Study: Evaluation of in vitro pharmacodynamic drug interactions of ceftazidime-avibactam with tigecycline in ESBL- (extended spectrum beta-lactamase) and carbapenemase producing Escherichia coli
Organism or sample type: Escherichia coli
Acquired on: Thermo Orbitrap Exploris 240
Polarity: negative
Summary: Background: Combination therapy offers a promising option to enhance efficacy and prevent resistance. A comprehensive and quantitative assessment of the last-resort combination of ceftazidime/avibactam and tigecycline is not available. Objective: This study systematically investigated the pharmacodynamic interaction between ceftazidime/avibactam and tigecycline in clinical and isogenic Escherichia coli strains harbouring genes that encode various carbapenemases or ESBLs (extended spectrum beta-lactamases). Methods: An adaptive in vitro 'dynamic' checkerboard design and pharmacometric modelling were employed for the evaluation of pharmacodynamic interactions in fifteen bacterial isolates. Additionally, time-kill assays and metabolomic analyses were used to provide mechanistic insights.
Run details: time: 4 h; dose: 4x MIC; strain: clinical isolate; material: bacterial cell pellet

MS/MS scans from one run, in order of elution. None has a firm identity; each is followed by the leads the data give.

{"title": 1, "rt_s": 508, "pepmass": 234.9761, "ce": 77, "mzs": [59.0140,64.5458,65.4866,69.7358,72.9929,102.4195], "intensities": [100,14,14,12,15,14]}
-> Likely inorganic or metal-containing ion. This scan alone may not settle the call.

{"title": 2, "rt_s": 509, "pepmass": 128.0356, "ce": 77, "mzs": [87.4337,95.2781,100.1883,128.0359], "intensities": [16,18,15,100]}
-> Ion formula probably C5H6NO3-. This scan alone may not settle the call.

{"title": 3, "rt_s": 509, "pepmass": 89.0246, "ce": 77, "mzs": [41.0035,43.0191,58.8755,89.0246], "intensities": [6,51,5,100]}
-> Composition C3H5O3-; not identified further.
Annotated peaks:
  m/z 89.0246 precursor
  m/z 43.0191 C2H3O- loss of CH2O2
  m/z 41.0035 C2HO- loss of CH4O2

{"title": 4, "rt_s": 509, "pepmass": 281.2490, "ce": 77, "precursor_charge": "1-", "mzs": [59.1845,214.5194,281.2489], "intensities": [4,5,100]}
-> Composition C18H33O2-; not identified further. This scan alone may not settle the call.

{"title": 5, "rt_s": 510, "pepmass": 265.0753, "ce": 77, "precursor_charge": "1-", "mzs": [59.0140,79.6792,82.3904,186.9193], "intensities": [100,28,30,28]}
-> Ion formula probably C10H17O6S-. This scan alone may not settle the call.
Annotated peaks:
  m/z 59.0140 C2H3O2-

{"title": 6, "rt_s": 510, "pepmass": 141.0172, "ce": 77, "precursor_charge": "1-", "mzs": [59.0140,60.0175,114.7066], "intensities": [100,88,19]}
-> Ion formula probably C4H6NaO4-. Another ion of the same compound would help confirm this. Much of the strong signal is not assigned to this ion.

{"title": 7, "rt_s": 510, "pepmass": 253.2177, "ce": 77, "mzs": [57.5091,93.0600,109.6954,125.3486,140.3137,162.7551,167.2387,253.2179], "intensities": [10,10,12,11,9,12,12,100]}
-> Composition C16H29O2-; not identified further. This scan alone may not settle the call.

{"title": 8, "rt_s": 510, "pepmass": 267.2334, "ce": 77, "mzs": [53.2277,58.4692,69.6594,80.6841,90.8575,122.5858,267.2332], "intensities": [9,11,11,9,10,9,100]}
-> Ion formula probably C17H31O2-. This scan alone may not settle the call.

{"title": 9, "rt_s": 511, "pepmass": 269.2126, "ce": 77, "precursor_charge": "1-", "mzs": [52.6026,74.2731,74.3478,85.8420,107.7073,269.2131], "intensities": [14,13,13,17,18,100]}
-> Ion formula probably C16H29O3-. This scan alone may not settle the call.

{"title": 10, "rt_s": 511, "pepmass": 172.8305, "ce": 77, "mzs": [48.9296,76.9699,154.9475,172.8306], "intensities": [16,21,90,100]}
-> Likely inorganic or metal-containing ion.

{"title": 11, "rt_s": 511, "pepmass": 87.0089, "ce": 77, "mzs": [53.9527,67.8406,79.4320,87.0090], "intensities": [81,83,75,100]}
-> Ion formula probably C3H3O3-. This scan alone may not settle the call. Much of the strong signal is not assigned to this ion.

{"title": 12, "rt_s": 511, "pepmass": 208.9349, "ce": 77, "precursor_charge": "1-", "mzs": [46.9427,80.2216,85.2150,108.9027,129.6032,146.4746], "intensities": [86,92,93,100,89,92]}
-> Ion formula probably C2H6ClO5S2-. Another ion of the same compound would help confirm this. Much of the strong signal is not assigned to this ion.

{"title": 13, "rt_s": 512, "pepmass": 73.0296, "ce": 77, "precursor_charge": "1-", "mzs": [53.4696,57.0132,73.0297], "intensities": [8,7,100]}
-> Composition C3H5O2-; not identified further. This scan alone may not settle the call.

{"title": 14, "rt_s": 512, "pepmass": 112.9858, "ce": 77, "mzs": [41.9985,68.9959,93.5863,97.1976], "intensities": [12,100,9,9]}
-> Tentatively Trifluoroacetic acid, O=C(O)C(F)(F)F (C2HF3O2, [M-H]-). Class: Carboxylic acids and derivatives.
Annotated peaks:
  m/z 68.9959 CF3- loss of CO2
Possible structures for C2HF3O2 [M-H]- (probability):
  Trifluoroacetic acid, O=C(O)C(F)(F)F 0.52
  other 0.48

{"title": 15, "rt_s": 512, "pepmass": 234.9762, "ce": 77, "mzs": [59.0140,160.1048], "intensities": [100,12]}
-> Likely inorganic or metal-containing ion. This scan alone may not settle the call.
